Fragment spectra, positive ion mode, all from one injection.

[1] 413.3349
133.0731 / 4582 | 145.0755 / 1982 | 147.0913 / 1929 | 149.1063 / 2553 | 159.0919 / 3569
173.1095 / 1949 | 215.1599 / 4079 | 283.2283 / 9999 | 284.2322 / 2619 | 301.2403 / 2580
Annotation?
Fragments with one fitting formula: 145.0755 C9H9N2+. Retention time: 343 s.

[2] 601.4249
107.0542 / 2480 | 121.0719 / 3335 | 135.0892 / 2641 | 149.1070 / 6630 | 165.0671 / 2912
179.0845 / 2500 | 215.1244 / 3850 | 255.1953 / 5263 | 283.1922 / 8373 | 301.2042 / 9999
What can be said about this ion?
Fragments with one fitting formula: 149.1070 C9H13N2+. Retention time: 389 s.

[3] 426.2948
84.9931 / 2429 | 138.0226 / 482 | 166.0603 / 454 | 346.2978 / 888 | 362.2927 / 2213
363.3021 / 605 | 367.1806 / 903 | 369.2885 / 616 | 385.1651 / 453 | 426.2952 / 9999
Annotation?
No confident match or formula. Retention time: 409 s.

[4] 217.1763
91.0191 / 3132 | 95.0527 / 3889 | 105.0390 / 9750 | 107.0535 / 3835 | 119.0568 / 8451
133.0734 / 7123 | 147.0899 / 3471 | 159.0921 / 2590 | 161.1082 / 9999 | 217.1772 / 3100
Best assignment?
Unknown. Retention time: 444 s.

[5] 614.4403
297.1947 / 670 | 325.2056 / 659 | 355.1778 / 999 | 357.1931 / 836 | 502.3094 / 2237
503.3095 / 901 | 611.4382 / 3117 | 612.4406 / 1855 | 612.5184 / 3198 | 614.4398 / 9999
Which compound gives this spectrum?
Unassigned. Retention time: 574 s.

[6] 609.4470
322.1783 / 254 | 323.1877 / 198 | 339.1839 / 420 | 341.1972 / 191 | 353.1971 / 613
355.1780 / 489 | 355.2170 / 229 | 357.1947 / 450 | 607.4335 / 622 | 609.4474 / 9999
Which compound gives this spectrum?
No confident match or formula. Retention time: 577 s.

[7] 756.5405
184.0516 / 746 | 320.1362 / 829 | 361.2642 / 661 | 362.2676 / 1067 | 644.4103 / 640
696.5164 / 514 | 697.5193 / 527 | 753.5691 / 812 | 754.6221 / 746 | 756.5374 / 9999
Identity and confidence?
Mass differences fit C2H4O2 to 696.5164. Retention time: 620 s.

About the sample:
Sample origin: Sarcophyton glaucum
Acquired on: maXis
Method: C18 reverse phase, ESI positive, maXis
Strain: S. glaucum clade D
Material: soft coral crude extract
Extract: dichloromethane-methanol (1:1)
Setting: Neco Channel
Latitude and longitude as deposited: 7.21 N, 134.38 E
Title: Sarcophyton coral samples from Palau
Accession: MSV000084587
